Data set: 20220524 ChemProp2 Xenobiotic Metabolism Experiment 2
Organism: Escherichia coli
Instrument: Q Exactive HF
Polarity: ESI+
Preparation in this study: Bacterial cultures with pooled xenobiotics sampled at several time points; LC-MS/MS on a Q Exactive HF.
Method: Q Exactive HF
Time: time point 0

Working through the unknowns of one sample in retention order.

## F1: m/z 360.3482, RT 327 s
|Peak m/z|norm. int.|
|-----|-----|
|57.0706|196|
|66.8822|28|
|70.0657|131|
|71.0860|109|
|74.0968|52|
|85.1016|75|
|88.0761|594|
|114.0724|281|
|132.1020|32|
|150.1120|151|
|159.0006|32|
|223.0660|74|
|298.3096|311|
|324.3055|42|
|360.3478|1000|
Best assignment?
Ion formula probably C21H46NO3+. Estimated probability 0.82.
Peak formulas, by exact mass: 360.3478 precursor; 298.3096 C19H40NO+ loss of C2H6O2; 150.1120 C6H16NO3+; 132.1020 C6H14NO2+; 88.0761 C4H10NO+; 85.1016 C6H13+; 74.0968 C4H12N+; 71.0860 C5H11+; 70.0657 C4H8N+; 57.0706 C4H9+

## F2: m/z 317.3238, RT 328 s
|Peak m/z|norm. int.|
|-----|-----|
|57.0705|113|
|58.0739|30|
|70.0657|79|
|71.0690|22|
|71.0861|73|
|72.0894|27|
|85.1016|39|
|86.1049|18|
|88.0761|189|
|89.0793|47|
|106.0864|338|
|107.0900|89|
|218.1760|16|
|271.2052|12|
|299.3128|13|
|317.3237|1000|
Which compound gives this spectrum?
C19H42NO2+; most likely C19H41NO2 as [M+H]+. No structure assigned. The selected precursor is its M+1 isotope peak. Estimated probability 0.90.

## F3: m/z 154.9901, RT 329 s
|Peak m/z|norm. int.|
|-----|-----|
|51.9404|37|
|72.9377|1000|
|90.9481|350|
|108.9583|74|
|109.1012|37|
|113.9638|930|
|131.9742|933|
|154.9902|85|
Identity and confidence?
Likely inorganic or metal-containing ion. Estimated probability 0.80.

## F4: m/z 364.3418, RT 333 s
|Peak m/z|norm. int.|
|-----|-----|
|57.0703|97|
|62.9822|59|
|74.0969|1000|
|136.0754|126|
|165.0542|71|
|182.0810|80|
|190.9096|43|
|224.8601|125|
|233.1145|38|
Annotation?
Fragments with one fitting formula: 136.0754 C8H10NO+, 74.0969 C4H12N+, 57.0703 C4H9+.

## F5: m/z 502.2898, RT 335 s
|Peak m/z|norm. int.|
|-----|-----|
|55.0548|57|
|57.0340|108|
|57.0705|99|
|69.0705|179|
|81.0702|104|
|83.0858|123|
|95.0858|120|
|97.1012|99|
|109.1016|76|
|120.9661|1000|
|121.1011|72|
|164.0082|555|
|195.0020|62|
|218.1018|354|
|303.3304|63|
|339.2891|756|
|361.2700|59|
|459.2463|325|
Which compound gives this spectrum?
Ion formula C23H46NNaO7P+; adduct and structure open. Class: Glycerophospholipids. Estimated probability 1.00.
Peak formulas, by exact mass: 339.2891 C21H39O3+; 195.0020 C3H9NaO6P+; 164.0082 C2H8NNaO4P+; 121.1011 C9H13+; 109.1016 C8H13+; 97.1012 C7H13+; 95.0858 C7H11+; 83.0858 C6H11+; 81.0702 C6H9+; 69.0705 C5H9+; 57.0705 C4H9+; 57.0340 C3H5O+; 55.0548 C4H7+

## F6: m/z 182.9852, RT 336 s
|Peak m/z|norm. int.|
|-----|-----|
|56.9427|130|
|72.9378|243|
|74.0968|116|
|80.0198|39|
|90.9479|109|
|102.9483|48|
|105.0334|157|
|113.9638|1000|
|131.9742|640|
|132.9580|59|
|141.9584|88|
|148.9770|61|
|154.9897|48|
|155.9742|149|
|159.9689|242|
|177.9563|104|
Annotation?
Likely inorganic or metal-containing ion. Estimated probability 0.80.

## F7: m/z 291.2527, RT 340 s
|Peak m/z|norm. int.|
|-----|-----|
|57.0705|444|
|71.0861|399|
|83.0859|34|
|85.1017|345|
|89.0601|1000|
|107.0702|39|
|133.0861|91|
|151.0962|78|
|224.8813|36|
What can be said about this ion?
Tentatively 2-[2-(2-decoxyethoxy)ethoxy]ethanol, CCCCCCCCCCOCCOCCOCCO or a related isomer (C16H34O4, [M+H]+). Class: Organooxygen compounds. Estimated probability 0.54.
Candidates for C16H34O4 [M+H]+, with the chance of each: 2-[2-(2-decoxyethoxy)ethoxy]ethanol, CCCCCCCCCCOCCOCCOCCO: 54%; 2-[2-(2-decan-2-yloxyethoxy)ethoxy]ethanol, CCCCCCCCC(C)OCCOCCOCCO: 4%; none of these: 42%
Peak formulas, by exact mass: 151.0962 C6H15O4+; 85.1017 C6H13+; 71.0861 C5H11+; 57.0705 C4H9+

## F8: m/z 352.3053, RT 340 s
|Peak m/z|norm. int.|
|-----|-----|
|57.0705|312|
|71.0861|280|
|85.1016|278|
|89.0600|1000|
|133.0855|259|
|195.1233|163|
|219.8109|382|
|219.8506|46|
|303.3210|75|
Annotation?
Tentatively 2-[2-[2-(2-decoxyethoxy)ethoxy]ethoxy]ethanol, CCCCCCCCCCOCCOCCOCCOCCO or a related isomer (C18H38O5, [M+NH4]+). Class: Organooxygen compounds. Estimated probability 0.56.
Candidates for C18H38O5 [M+NH4]+, with the chance of each: 2-[2-[2-(2-decoxyethoxy)ethoxy]ethoxy]ethanol, CCCCCCCCCCOCCOCCOCCOCCO: 56%; 2-[2-[2-[2-(8-methylnonoxy)ethoxy]ethoxy]ethoxy]ethanol, CC(C)CCCCCCCOCCOCCOCCOCCO: 8%; none of these: 36%
Peak formulas, by exact mass: 195.1233 C8H19O5+; 85.1016 C6H13+; 71.0861 C5H11+; 57.0705 C4H9+

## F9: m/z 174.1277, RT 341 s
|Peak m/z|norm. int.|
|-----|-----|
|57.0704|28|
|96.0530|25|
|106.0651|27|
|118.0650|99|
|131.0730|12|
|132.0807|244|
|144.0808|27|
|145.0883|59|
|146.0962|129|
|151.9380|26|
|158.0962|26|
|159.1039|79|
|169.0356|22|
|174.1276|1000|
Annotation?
Likely 2,2,4-Trimethyl-1,2-dihydroquinoline, CC1=CC(C)(C)Nc2ccccc21 (C12H15N, [M+H]+). Class: Quinolines and derivatives. Estimated probability 0.86.
Candidates for C12H15N [M+H]+, with the chance of each: 2,2,4-Trimethyl-1,2-dihydroquinoline, CC1=CC(C)(C)Nc2ccccc21: 86%; none of these: 14%
Peak formulas, by exact mass: 174.1276 precursor; 159.1039 C11H13N+•; 158.0962 C11H12N+ loss of CH4; 146.0962 C10H12N+ loss of C2H4; 145.0883 C10H11N+•; 144.0808 C10H10N+ loss of C2H6; 132.0807 C9H10N+ loss of C3H6; 118.0650 C8H8N+ loss of C4H8; 106.0651 C7H8N+ loss of C5H8; 57.0704 C4H9+

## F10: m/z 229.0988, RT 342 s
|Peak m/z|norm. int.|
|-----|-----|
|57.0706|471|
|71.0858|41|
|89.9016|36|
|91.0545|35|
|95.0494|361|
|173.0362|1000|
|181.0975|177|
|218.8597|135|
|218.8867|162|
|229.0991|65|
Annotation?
C11H18O3P+; most likely C11H17O3P as [M+H]+. No structure assigned. Class: Benzene and substituted derivatives. Estimated probability 0.81.
Candidates for C11H17O3P [M+H]+, with the chance of each: (4-tert-butylphenoxy)-methylphosphinic acid, CC(C)(C)c1ccc(OP(C)(=O)O)cc1: 10%; [butoxy(methyl)phosphoryl]oxybenzene, CCCCOP(C)(=O)Oc1ccccc1: 5%; none of these: 85%
Peak formulas, by exact mass: 229.0991 precursor; 173.0362 C7H10O3P+ loss of C4H8; 71.0858 C5H11+; 57.0706 C4H9+

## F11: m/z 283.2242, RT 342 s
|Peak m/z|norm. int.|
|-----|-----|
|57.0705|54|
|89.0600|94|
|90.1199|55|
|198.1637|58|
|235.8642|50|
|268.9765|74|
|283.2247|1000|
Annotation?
Ion formula probably C15H32NaO3+. This scan alone may not settle the call.

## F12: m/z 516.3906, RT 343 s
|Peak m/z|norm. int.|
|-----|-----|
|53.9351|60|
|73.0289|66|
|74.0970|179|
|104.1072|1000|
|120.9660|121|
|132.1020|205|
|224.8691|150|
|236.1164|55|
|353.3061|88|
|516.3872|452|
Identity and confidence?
Tentatively LDGCC 18:1, CCCCCCCCC=CCCCCCCCC(=O)OCC(O)COC(OCC[N+](C)(C)C)C(=O)[O-] or a related isomer (C28H53NO7, [M+H]+). This scan alone may not settle the call. Estimated probability 0.69.
Candidates for C28H53NO7 [M+H]+, with the chance of each: LDGCC 18:1, CCCCCCCCC=CCCCCCCCC(=O)OCC(O)COC(OCC[N+](C)(C)C)C(=O)[O-]: 24%; none of these: 76%
Peak formulas, by exact mass: 516.3872 precursor; 353.3061 C22H41O3+; 132.1020 C6H14NO2+; 104.1072 C5H14NO+; 74.0970 C4H12N+; 73.0289 C3H5O2+

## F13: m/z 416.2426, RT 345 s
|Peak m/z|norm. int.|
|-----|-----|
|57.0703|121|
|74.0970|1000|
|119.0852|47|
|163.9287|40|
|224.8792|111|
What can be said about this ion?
Candidate ion formulas, none certain: C24H34NO5+ 0.81. Assuming C24H34NO5+: assigned ions: 119.0852 C9H11+, 74.0970 C4H12N+, 57.0703 C4H9+.

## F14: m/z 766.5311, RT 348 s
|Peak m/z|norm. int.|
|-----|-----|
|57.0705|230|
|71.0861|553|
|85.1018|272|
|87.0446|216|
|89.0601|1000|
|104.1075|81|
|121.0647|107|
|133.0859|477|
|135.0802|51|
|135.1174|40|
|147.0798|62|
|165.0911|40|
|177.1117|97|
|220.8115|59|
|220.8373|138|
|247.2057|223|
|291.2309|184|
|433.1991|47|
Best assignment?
Tentatively CCCCCCCCCc1ccc(OCCOCCOCCOCCOCCOCCOCCOCCOCCOCCOCCOCCO)cc1 or a related isomer (C39H72O13, [M+NH4]+). Class: Phenol ethers. Estimated probability 0.53.
Candidates for C39H72O13 [M+NH4]+, with the chance of each: CCCCCCCCCc1ccc(OCCOCCOCCOCCOCCOCCOCCOCCOCCOCCOCCOCCO)cc1: 34%; CCCCCCC(C)(C)c1ccc(OCCOCCOCCOCCOCCOCCOCCOCCOCCOCCOCCOCCO)cc1: 10%; CCC(C)CCC(CC)c1ccc(OCCOCCOCCOCCOCCOCCOCCOCCOCCOCCOCCOCCO)cc1: 6%; CCCCC(CCCC)c1ccc(OCCOCCOCCOCCOCCOCCOCCOCCOCCOCCOCCOCCO)cc1: 3%; none of these: 47%
Peak formulas, by exact mass: 247.2057 C17H27O+; 177.1117 C8H17O4+; 165.0911 C10H13O2+; 147.0798 C10H11O+; 135.1174 C10H15+; 135.0802 C9H11O+; 133.0859 C6H13O3+; 121.0647 C8H9O+; 89.0601 C4H9O2+; 87.0446 C4H7O2+; 85.1018 C6H13+; 71.0861 C5H11+; 57.0705 C4H9+

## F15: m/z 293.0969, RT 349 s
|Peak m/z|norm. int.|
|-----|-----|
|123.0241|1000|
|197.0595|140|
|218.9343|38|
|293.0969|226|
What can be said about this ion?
Ion formula probably C19H14FO2+. Estimated probability 0.53.
Candidates for C19H13FO2 [M+H]+, with the chance of each: (4-fluorophenyl)-(4-phenoxyphenyl)methanone, O=C(c1ccc(F)cc1)c1ccc(Oc2ccccc2)cc1: 27%; (4-phenylphenyl) 4-fluorobenzoate, O=C(Oc1ccc(-c2ccccc2)cc1)c1ccc(F)cc1: 5%; none of these: 68%
Peak formulas, by exact mass: 293.0969 precursor; 197.0595 C13H9O2+ loss of C6H5F; 123.0241 C7H4FO+

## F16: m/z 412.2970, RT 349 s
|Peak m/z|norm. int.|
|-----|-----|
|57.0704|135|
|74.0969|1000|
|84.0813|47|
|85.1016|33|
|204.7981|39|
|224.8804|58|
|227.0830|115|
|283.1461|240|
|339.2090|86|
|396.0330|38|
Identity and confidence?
Fragments with one fitting formula: 74.0969 C4H12N+. Candidate ion formulas, none certain: C23H43NO3P+ 0.27.

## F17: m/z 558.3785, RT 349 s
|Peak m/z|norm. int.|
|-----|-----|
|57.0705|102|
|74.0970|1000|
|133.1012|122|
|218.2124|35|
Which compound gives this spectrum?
Fragments with one fitting formula: 133.1012 C10H13+, 74.0970 C4H12N+.

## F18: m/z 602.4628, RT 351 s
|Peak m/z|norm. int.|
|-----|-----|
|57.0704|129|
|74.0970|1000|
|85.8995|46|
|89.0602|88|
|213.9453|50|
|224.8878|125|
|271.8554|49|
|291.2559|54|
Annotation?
Ion formula probably C30H66NO10+. The selected precursor is its M+2 isotope peak. Estimated probability 0.52.

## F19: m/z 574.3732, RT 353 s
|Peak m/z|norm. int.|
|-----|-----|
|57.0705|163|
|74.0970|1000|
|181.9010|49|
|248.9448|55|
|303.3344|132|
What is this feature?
Fragments with one fitting formula: 74.0970 C4H12N+. Candidate ion formulas, none certain: C33H52NO7+ 0.26.

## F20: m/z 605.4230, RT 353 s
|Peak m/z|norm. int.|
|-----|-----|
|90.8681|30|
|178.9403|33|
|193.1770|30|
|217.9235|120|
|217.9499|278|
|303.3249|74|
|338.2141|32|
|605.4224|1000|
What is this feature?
Ion formula C30H62NaO10+; adduct and structure open. This ion alone may not settle the call.

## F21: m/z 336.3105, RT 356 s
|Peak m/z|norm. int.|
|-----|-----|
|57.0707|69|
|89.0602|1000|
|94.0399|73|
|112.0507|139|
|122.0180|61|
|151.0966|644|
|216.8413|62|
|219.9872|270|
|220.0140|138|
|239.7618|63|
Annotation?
[M+NH4]+ of C18H38O4; probably Triethylene Glycol Monododecyl Ether, CCCCCCCCCCCCOCCOCCOCCO or a near isomer. Class: Organooxygen compounds. Estimated probability 0.72.
Candidates for C18H38O4 [M+NH4]+, with the chance of each: Triethylene Glycol Monododecyl Ether, CCCCCCCCCCCCOCCOCCOCCO: 72%; 2-[2-(2-dodecan-2-yloxyethoxy)ethoxy]ethanol, CCCCCCCCCCC(C)OCCOCCOCCO: 5%; 2-[2-(2-dodecan-3-yloxyethoxy)ethoxy]ethanol, CCCCCCCCCC(CC)OCCOCCOCCO: 4%; none of these: 19%
Peak formulas, by exact mass: 151.0966 C6H15O4+; 57.0707 C4H9+

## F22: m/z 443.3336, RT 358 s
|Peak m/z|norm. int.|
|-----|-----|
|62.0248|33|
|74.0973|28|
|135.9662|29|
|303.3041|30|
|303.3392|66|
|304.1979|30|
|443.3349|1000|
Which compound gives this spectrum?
Ion formula C23H48NaO6+; adduct and structure open. This ion alone may not settle the call.

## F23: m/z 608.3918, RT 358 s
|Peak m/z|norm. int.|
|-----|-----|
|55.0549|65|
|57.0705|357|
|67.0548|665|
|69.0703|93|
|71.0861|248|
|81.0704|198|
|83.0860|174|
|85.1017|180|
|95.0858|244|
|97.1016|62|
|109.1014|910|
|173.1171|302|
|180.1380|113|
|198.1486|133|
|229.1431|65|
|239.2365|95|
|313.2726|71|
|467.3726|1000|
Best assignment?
Tentatively the lipid PE 25:1;O (C30H58NO9P, [M+H]+). Estimated probability 0.66.
Peak formulas, by exact mass: 467.3726 C28H51O5+; 239.2365 C16H31O+; 229.1431 C12H21O4+; 198.1486 C11H20NO2+; 180.1380 C11H18NO+; 173.1171 C9H17O3+; 109.1014 C8H13+; 97.1016 C7H13+; 95.0858 C7H11+; 85.1017 C6H13+; 83.0860 C6H11+; 81.0704 C6H9+; 71.0861 C5H11+; 69.0703 C5H9+; 67.0548 C5H7+; 57.0705 C4H9+; 55.0549 C4H7+

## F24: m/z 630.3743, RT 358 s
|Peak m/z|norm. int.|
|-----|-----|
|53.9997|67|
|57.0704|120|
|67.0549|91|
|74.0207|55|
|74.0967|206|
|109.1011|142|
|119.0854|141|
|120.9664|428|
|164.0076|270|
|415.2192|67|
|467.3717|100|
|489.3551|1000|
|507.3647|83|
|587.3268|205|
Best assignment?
Tentatively the lipid PE 25:1;O (C30H58NO9P, [M+Na]+). Estimated probability 0.67.
Peak formulas, by exact mass: 507.3647 C28H52NaO6+; 489.3551 C28H50NaO5+; 164.0076 C2H8NNaO4P+; 119.0854 C9H11+; 109.1011 C8H13+; 74.0967 C4H12N+; 67.0549 C5H7+; 57.0704 C4H9+

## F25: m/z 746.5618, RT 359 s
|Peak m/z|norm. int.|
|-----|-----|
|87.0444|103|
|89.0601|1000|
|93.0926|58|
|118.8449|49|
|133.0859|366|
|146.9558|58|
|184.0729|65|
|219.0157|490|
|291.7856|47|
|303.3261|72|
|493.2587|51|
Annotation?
C37H80NO13+; most likely C37H76O13 as [M+NH4]+. No structure assigned. Class: Organooxygen compounds. Estimated probability 0.84.
Candidates for C37H76O13 [M+NH4]+, with the chance of each: CCCCCCCCCCCCCOCCOCCOCCOCCOCCOCCOCCOCCOCCOCCOCCOCCO: 46%; CC(C)CCCCCCCCCCOCCOCCOCCOCCOCCOCCOCCOCCOCCOCCOCCOCCO: 4%; none of these: 50%
Peak formulas, by exact mass: 133.0859 C6H13O3+; 89.0601 C4H9O2+; 87.0444 C4H7O2+
